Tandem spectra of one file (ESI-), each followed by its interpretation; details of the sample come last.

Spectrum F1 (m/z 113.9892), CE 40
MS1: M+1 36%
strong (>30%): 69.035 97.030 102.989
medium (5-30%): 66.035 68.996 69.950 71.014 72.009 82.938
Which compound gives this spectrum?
Ion formula probably C2F3O2-. What was isolated is the M+1 isotope of that ion. Elutes at 0.7 min.

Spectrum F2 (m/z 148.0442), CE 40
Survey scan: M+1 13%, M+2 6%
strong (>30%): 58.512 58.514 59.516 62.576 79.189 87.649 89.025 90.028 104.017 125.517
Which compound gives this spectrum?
Ion formula probably C5H10NO2S-. Much of the strong signal is not assigned to this ion. Elutes at 0.8 min.

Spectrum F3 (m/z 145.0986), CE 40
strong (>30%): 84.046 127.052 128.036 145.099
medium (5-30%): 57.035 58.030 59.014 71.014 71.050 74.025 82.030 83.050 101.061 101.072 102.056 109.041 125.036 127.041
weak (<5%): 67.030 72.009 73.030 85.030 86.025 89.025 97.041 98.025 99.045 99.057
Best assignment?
Likely formula C6H14N2O2 ([M-H]-, ion C6H13N2O2-). The spectrum may be mixed. Elutes at 0.8 min.

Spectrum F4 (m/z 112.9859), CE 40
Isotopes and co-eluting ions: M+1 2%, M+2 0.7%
strong (>30%): 68.996 [CF3- loss of CO2]
weak (<5%): 51.089 51.506 59.851 61.346 61.696 72.564 79.657 81.739 84.991 [CF3O- loss of CO] 98.587
What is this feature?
[M-H]- of C2HF3O2; a weak lead is Trifluoroacetic acid, O=C(O)C(F)(F)F or something close to it. Likely class: Carboxylic acids and derivatives. Elutes at 0.8 min.
Chance of each structure for C2HF3O2 [M-H]-: Trifluoroacetic acid, O=C(O)C(F)(F)F 0.48; none of these 0.52

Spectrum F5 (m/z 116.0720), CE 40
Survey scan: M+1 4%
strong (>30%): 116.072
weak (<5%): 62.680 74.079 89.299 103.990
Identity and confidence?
Composition C5H10NO2-; not identified further. A better scan would help confirm this. Elutes at 0.8 min.

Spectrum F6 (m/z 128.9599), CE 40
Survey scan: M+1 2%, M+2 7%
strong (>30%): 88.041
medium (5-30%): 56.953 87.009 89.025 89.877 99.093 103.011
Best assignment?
No confident match or formula. Elutes at 0.8 min.

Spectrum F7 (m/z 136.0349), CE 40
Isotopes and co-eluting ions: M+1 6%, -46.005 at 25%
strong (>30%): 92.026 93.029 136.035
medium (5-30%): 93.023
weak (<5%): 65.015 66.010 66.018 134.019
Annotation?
Composition C5H3N4O-; not identified further. What was isolated is the M+1 isotope of that ion. Elutes at 1.0 min.

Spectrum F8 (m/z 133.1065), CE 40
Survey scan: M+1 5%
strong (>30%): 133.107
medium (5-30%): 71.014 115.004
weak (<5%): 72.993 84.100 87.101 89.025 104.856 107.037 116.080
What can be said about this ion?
No confident match or formula. Elutes at 1.2 min.

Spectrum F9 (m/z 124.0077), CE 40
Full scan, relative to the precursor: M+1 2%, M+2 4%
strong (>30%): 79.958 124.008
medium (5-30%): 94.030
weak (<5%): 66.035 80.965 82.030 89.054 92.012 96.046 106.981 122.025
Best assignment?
Tentatively Taurine, NCCS(=O)(=O)O (C2H7NO3S, [M-H]-). Elutes at 2.8 min.
Chance of each structure for C2H7NO3S [M-H]-: Taurine, NCCS(=O)(=O)O 0.69; none of these 0.31

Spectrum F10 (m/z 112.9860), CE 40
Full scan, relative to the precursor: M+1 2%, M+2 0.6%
strong (>30%): 68.996 [CF3- loss of CO2]
medium (5-30%): 75.929 89.071 93.946
Annotation?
Tentatively Trifluoroacetic acid, O=C(O)C(F)(F)F (C2HF3O2, [M-H]-). Elutes at 3.3 min.
Chance of each structure for C2HF3O2 [M-H]-: Trifluoroacetic acid, O=C(O)C(F)(F)F 0.60; 2,2-difluoro-2-hydroxyacetyl fluoride, O=C(F)C(O)(F)F 0.09; 3,3,4-trifluorodioxetane, FC1OOC1(F)F 0.04; none of these 0.27

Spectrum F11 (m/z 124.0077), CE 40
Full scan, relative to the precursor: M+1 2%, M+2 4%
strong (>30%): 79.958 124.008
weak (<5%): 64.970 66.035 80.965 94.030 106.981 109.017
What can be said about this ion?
Tentatively Taurine, NCCS(=O)(=O)O (C2H7NO3S, [M-H]-). Likely class: Organic sulfonic acids and derivatives. Elutes at 5.0 min.
Chance of each structure for C2H7NO3S [M-H]-: Taurine, NCCS(=O)(=O)O 0.69; none of these 0.31

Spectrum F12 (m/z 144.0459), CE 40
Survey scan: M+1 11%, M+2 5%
strong (>30%): 144.046 [precursor]
weak (<5%): 99.926 116.051 [C8H6N- loss of CO] 126.035
Which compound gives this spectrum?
Likely formula C9H7NO ([M-H]-, ion C9H6NO-). Elutes at 5.1 min.
Chance of each structure for C9H7NO [M-H]-: Indole-3-carboxaldehyde, O=Cc1c[nH]c2ccccc12 0.31; 2-Hydroxyquinoline, O=c1ccc2ccccc2[nH]1 0.04; Benzoylacetonitrile, N#CCC(=O)c1ccccc1 0.03; Isoquinoline N-oxide, [O-][n+]1ccc2ccccc2c1 0.03; none of these 0.59

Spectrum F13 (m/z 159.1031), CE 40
strong (>30%): 59.014 [C2H3O2- loss of C6H12O]
medium (5-30%): 102.989 130.984 159.103 [precursor]
weak (<5%): 74.991 103.989 111.856 131.984 134.085
Annotation?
Likely formula C8H16O3 ([M-H]-, ion C8H15O3-). Elutes at 5.2 min.
Chance of each structure for C8H16O3 [M-H]-: 3-Hydroxyoctanoic acid, CCCCCC(O)CC(=O)O 0.29; 3-hydroxy-isoheptanoic acid, CC(C)CCC(O)CC(=O)O 0.12; none of these 0.59

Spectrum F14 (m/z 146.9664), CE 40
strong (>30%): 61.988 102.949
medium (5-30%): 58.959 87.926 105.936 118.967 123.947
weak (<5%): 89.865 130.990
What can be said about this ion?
Reads as inorganic or metal-containing ion. The spectrum may be mixed. Elutes at 5.8 min.

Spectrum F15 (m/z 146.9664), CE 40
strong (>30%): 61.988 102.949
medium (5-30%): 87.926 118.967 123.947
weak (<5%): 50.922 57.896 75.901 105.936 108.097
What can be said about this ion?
Reads as inorganic or metal-containing ion. The spectrum may be mixed. Elutes at 6.2 min.

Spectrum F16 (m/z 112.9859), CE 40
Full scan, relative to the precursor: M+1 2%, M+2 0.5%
strong (>30%): 68.996 [CF3- loss of CO2]
medium (5-30%): 112.986 [precursor]
weak (<5%): 61.992 78.920 84.991 85.030 99.894
Annotation?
[M-H]- of C2HF3O2; a weak lead is Trifluoroacetic acid, O=C(O)C(F)(F)F or something close to it. Likely class: Carboxylic acids and derivatives. Elutes at 8.2 min.
Chance of each structure for C2HF3O2 [M-H]-: Trifluoroacetic acid, O=C(O)C(F)(F)F 0.49; none of these 0.51

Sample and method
Sample origin: Homo sapiens
Mass spectrometer: Thermo Q Exactive HF-X Orbitrap
Run details: material: monocytes (cultured cells); treatment: untreated control; method: reversed phase C18, negative mode; sample source: Cultured cells; chromatography: Reversed phase; ACQUITY UPLC BEH C18 (100 x 2.1mm,1.7um)
Project: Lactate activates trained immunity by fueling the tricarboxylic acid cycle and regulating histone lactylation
